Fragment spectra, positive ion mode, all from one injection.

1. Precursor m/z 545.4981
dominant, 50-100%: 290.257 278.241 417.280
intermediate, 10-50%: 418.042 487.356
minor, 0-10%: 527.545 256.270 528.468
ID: Tentative composition C33H66N2NaO2+. Another ion of the same compound would help confirm this. Much of the strong signal is not assigned to this ion. It comes off at 1434 s.

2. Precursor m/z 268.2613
dominant, 50-100%: 268.262 [precursor] 233.225 [C17H29+ (H2O + NH3 lost)] 97.101 [C7H13+]
intermediate, 10-50%: 135.116 [C10H15+] 251.236 [C17H31O+ (NH3 lost)] 114.091 [C6H12NO+] 149.132 121.101 [C9H13+] 95.085 [C7H11+] 111.116 [C8H15+]
ID: Likely the lipid FA 17:1 amide (C17H33NO, [M+H]+). It comes off at 1374 s.

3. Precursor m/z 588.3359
dominant, 50-100%: 370.188 [C22H25N3NaO+]
intermediate, 10-50%: 151.929
minor, 0-10%: 371.252 [C19H35N2O5+] 241.130 [C13H18N2NaO+] 570.488 219.146 571.509
ID: Likely CC(C)(C)c1cc(Cn2c(=O)[nH]c(=O)n(Cc3cc(C(C)(C)C)c(O)c(C(C)(C)C)c3)c2=O)cc(C(C)(C)C)c1O (C33H47N3O5, [M+Na]+). Likely class: Benzene and substituted derivatives. This scan alone may not settle the call. It comes off at 1365 s.
Structure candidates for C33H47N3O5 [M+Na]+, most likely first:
CC(C)(C)c1cc(Cn2c(=O)[nH]c(=O)n(Cc3cc(C(C)(C)C)c(O)c(C(C)(C)C)c3)c2=O)cc(C(C)(C)C)c1O, p=71%
none of these, p=29%

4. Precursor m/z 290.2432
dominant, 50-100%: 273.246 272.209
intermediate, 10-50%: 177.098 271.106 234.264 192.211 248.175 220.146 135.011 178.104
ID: Composition C17H33NNaO+; not identified further. Another ion of the same compound would help confirm this. Much of the strong signal is not assigned to this ion. It comes off at 1331 s.

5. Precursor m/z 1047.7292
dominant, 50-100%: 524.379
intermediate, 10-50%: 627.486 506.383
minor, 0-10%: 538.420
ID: Composition C52H109N2O14P2+; not identified further. This scan alone may not settle the call. Much of the strong signal is not assigned to this ion. It comes off at 1421 s.

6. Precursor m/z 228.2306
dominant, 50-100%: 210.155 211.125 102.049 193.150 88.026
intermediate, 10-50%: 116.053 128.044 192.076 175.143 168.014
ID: Tentative composition C14H30NO+. Much of the strong signal is not assigned to this ion. It comes off at 1413 s.

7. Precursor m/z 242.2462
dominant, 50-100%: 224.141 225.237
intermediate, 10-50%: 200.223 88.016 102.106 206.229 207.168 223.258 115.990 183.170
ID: Tentative composition C15H32NO+. Much of the strong signal is not assigned to this ion. It comes off at 1332 s.

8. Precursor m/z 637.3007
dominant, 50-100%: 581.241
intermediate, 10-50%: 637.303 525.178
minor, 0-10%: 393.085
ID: Neutral losses: C4H8 to 581.241. Tentative formulas, best first: C29H49O15+, score 0.81. Top candidate: [M+H]+ of C29H48O15. Assuming C29H49O15+: assigned ions: 581.241 C25H41O15+, 525.178 C21H33O15+, 393.085 C11H21O15+. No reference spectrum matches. It comes off at 1431 s.

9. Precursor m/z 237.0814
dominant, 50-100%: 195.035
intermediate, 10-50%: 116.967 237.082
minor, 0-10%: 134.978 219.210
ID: Likely calcium adduct ion: CaC8H21O3S+. It comes off at 1321 s.

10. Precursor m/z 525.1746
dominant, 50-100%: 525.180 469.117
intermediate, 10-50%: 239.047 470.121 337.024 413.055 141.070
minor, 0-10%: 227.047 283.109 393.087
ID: Tentative composition C29H25F4N2O3+. This scan alone may not settle the call. It comes off at 1389 s.

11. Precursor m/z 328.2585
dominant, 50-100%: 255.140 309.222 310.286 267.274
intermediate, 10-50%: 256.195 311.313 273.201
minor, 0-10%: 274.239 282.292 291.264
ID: Composition C20H35NNaO+; not identified further. Another ion of the same compound would help confirm this. Much of the strong signal is not assigned to this ion. It comes off at 1402 s.

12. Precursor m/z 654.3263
dominant, 50-100%: 581.241 [C29H43O8P2+ (C4H11N lost)] 637.302 [C33H51O8P2+ (NH3 lost)]
intermediate, 10-50%: 525.175
minor, 0-10%: 654.327 [precursor] 393.090 598.261 501.276 337.009 648.426 622.469
ID: Tentative composition C33H54NO8P2+. It comes off at 1365 s.
Structure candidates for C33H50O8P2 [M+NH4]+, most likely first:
CC(C)(C)c1ccc(OP2(=O)OCC3(CO2)COP(=O)(Oc2ccc(C(C)(C)C)cc2C(C)(C)C)OC3)c(C(C)(C)C)c1, p=33%
none of these, p=67%

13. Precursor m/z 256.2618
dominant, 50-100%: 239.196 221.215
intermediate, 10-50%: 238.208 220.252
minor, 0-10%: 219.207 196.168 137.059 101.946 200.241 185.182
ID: Tentative composition C16H34NO+. Much of the strong signal is not assigned to this ion. It comes off at 1328 s.

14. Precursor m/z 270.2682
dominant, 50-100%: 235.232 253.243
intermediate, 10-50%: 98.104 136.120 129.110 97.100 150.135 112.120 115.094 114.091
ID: Neutral losses: NH3 to 253.243, H2O + NH3 to 235.232. Formula: undetermined. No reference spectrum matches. It comes off at 1339 s.

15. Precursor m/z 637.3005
dominant, 50-100%: 581.242 [C29H43O8P2+ (C4H8 lost)]
intermediate, 10-50%: 525.179 [C25H35O8P2+] 582.245 393.086 [C15H23O8P2+] 637.305 [precursor] 526.183 337.024
minor, 0-10%: 469.117 [C21H27O8P2+] 394.090
ID: Tentative composition C33H51O8P2+. It comes off at 1363 s.
Structure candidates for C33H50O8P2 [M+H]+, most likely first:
CC(C)(C)c1ccc(OP2(=O)OCC3(CO2)COP(=O)(Oc2ccc(C(C)(C)C)cc2C(C)(C)C)OC3)c(C(C)(C)C)c1, p=29%
none of these, p=71%

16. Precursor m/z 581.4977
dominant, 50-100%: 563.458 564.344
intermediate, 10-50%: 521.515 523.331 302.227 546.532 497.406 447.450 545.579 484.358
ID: Tentative composition C36H66N2NaO2+. Another ion of the same compound would help confirm this. It comes off at 1344 s.

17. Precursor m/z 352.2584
dominant, 50-100%: 352.260 [precursor] 335.293
intermediate, 10-50%: 95.085 [C7H11+] 109.101 [C8H13+] 317.283 123.116 [C9H15+] 307.299 149.132 [C11H17+] 97.101 [C7H13+] 121.101 [C9H13+]
ID: Tentative composition C22H35NNaO+. Another ion of the same compound would help confirm this. It comes off at 1367 s.

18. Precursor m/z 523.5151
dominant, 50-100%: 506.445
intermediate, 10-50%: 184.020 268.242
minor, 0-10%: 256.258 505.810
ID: Composition C33H67N2O2+; not identified further. This scan alone may not settle the call. Much of the strong signal is not assigned to this ion. It comes off at 1417 s.

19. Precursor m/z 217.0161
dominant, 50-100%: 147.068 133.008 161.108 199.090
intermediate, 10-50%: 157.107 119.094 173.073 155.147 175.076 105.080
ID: Formula: undetermined. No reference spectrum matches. It comes off at 1358 s.

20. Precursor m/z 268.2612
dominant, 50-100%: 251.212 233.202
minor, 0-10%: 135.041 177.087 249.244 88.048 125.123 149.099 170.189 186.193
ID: Tentative composition C17H34NO+. This scan alone may not settle the call. Much of the strong signal is not assigned to this ion. It comes off at 1439 s.

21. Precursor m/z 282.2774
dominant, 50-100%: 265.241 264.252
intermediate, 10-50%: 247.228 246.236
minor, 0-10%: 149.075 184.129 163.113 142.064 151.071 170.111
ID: Composition C18H36NO+; not identified further. This scan alone may not settle the call. It comes off at 1406 s.

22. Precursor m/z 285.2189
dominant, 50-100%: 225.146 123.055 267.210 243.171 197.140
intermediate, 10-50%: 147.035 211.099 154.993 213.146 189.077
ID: Composition C20H29O+; not identified further. This scan alone may not settle the call. Much of the strong signal is not assigned to this ion. It comes off at 1426 s.

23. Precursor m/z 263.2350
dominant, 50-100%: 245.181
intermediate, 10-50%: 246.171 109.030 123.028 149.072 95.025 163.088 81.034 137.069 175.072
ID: Tentative composition C18H31O+. This scan alone may not settle the call. Much of the strong signal is not assigned to this ion. It comes off at 1330 s.

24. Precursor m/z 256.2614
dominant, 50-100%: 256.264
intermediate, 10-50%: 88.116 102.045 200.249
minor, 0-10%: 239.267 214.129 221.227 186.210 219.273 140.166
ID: Tentative composition C16H34NO+. This scan alone may not settle the call. It comes off at 1383 s.

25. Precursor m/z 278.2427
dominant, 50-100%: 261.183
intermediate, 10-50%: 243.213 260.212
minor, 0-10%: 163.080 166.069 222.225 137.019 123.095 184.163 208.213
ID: Tentative composition C16H33NNaO+. Another ion of the same compound would help confirm this. Much of the strong signal is not assigned to this ion. It comes off at 1408 s.

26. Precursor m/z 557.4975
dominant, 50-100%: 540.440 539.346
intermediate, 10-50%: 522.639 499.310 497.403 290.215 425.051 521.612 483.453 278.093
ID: Composition C34H66N2NaO2+; not identified further. Another ion of the same compound would help confirm this. Much of the strong signal is not assigned to this ion. It comes off at 1349 s.

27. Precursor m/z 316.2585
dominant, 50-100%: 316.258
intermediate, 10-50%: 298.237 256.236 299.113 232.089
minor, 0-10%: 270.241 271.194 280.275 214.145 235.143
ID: Composition C19H35NNaO+; not identified further. Another ion of the same compound would help confirm this. It comes off at 1438 s.

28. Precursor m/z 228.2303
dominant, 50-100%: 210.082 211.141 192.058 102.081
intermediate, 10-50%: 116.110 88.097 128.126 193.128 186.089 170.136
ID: Tentative composition C14H30NO+. Much of the strong signal is not assigned to this ion. It comes off at 1351 s.

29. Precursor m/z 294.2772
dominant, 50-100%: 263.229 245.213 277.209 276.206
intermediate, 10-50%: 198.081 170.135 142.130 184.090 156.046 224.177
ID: Composition C19H36NO+; not identified further. This scan alone may not settle the call. Much of the strong signal is not assigned to this ion. It comes off at 1360 s.

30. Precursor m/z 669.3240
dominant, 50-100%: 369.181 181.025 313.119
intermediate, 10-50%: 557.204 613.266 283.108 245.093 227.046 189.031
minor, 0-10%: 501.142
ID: Neutral losses: C4H8 to 613.266. Tentative formulas, best first: C41H46N2NaO5+, score 0.22. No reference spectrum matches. It comes off at 1418 s.

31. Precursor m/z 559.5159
dominant, 50-100%: 280.263 [C18H34NO+]
intermediate, 10-50%: 542.570 263.244 524.599
minor, 0-10%: 245.241 416.487 541.592
ID: Tentative composition C36H67N2O2+. This scan alone may not settle the call. It comes off at 1405 s.

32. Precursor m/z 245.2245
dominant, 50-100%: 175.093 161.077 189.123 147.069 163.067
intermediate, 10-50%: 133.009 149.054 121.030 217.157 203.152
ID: Composition C18H29+; not identified further. Another ion of the same compound would help confirm this. Much of the strong signal is not assigned to this ion. It comes off at 1351 s.

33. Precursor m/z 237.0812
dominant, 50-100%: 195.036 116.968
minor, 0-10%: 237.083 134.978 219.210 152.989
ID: Likely calcium adduct ion: CaC8H21O3S+. It comes off at 1417 s.

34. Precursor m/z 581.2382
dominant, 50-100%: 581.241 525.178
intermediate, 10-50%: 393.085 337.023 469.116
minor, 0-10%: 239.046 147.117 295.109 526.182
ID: Neutral losses: C4H8 to 525.178. Small ions: 147.117 C11H15+. Tentative formulas, best first: C29H43O8P2+, score 0.15; C23H42NaO15+, score 0.14. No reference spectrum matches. It comes off at 1403 s.

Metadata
Source: Homo sapiens
Acquired on: LTQ Orbitrap Velos
Preparation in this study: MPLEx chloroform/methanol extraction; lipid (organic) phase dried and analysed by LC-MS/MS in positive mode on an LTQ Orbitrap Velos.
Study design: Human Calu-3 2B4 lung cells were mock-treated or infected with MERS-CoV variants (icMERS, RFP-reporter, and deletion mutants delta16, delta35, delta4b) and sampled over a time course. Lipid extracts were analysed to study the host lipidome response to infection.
This injection: material: Calu-3 2B4 cells; method: lipidomics, positive mode; treatment: icMERS-CoV infection; time: 24 hours
Dataset: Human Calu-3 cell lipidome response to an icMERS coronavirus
